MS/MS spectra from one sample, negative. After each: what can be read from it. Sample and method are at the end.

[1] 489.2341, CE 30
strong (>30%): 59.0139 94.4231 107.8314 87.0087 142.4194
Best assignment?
Ion formula probably C23H37O11-. A better scan would help confirm this. The spectrum may be mixed. Observed at 6.4 min.

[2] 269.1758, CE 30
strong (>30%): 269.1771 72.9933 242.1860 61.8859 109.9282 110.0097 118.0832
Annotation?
Ion formula probably C15H25O4-. The spectrum may be mixed. Observed at 6.4 min.

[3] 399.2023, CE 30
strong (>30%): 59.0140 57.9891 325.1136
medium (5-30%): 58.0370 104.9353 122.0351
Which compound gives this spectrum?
Ion formula probably C20H31O8-. A better scan would help confirm this. Much of the strong signal is not assigned to this ion. The spectrum may be mixed. Observed at 6.4 min.

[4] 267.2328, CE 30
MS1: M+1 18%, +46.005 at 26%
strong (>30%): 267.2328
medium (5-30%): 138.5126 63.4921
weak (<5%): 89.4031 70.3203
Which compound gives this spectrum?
Composition C17H31O2-; not identified further. A better scan would help confirm this. Observed at 6.4 min.

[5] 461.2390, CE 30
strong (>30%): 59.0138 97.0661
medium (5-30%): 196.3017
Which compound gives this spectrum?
Peaks explained: 97.0661 C6H9O-, 59.0138 C2H3O2-. Composition C22H37O10-; not identified further. The spectrum may be mixed. Observed at 6.5 min.

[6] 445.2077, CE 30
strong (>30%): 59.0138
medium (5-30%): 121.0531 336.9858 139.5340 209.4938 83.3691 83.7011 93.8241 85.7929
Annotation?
Composition C21H33O10-; not identified further. A better scan would help confirm this. Much of the strong signal is not assigned to this ion. The spectrum may be mixed. Observed at 6.5 min.

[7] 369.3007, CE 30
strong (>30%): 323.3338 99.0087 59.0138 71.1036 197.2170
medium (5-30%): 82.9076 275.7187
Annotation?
Composition C22H41O4-; not identified further. A better scan would help confirm this. The spectrum may be mixed. Observed at 6.5 min.

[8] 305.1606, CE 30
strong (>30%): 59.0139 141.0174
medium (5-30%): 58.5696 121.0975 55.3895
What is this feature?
Ion formula probably C14H25O7-. A better scan would help confirm this. Much of the strong signal is not assigned to this ion. The spectrum may be mixed. Observed at 6.5 min.

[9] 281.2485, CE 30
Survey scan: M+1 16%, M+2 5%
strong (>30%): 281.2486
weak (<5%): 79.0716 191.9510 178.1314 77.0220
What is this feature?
Ion formula probably C18H33O2-. A better scan would help confirm this. Observed at 6.5 min.

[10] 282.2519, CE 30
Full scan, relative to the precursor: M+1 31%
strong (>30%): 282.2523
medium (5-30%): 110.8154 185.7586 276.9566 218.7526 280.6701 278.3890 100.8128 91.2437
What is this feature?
Ion formula probably C18H33O2-. The selected precursor is its M+1 isotope peak. Observed at 6.5 min.

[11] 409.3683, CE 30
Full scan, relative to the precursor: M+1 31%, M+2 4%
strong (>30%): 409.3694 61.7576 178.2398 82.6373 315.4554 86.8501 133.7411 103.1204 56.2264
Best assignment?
Ion formula probably C26H49O3-. A better scan would help confirm this. Much of the strong signal is not assigned to this ion. Observed at 6.5 min.

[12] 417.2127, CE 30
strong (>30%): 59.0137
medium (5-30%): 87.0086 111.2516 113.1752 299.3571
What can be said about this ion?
Assigned ions: 87.0086 C3H3O3-, 59.0137 C2H3O2-. Ion formula probably C20H33O9-. The spectrum may be mixed. Observed at 6.5 min.

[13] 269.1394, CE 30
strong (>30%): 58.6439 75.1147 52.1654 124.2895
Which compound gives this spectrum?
Ion formula probably C14H21O5-. A better scan would help confirm this. The spectrum may be mixed. Observed at 6.5 min.

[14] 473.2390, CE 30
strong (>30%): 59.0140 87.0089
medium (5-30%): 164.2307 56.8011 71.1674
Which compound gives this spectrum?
Ion formula probably C23H37O10-. This ion alone may not settle the call. The spectrum may be mixed. Observed at 6.5 min.

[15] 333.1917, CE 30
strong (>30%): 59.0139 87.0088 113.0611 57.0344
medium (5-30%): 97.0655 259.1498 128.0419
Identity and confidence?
Ion formula probably C16H29O7-. The spectrum may be mixed. Observed at 6.5 min.

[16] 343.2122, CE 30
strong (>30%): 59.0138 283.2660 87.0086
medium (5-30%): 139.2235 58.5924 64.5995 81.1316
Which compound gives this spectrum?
Fragment formulas: 87.0086 C3H3O3-, 59.0138 C2H3O2-. Composition C18H31O6-; not identified further. Much of the strong signal is not assigned to this ion. The spectrum may be mixed. Observed at 6.5 min.

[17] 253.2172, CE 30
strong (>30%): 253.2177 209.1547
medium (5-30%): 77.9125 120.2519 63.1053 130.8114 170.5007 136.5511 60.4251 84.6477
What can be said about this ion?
Composition C16H29O2-; not identified further. A better scan would help confirm this. The spectrum may be mixed. Observed at 6.5 min.

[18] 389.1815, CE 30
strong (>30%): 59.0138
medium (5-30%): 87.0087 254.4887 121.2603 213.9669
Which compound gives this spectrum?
Peaks explained: 87.0087 C3H3O3-, 59.0138 C2H3O2-. Ion formula probably C18H29O9-. The spectrum may be mixed. Observed at 6.5 min.

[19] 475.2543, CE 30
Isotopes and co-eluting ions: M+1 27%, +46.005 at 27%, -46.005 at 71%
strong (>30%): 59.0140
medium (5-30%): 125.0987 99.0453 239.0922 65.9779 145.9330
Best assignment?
Composition C23H39O10-; not identified further. A better scan would help confirm this. Observed at 6.5 min.

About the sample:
Source: Caenorhabditis elegans
Acquired on: Thermo Orbitrap ID-X Tribrid
Preparation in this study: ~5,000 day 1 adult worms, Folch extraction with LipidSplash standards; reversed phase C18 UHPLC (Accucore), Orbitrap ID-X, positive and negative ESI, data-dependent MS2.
Medium: NGM plates with OP50, 51 mM NaCl
Material: whole worms (day 1 adults)
Method: negative mode lipidomics, C18
Genotype: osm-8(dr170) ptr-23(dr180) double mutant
Time: day 1 adult
Project: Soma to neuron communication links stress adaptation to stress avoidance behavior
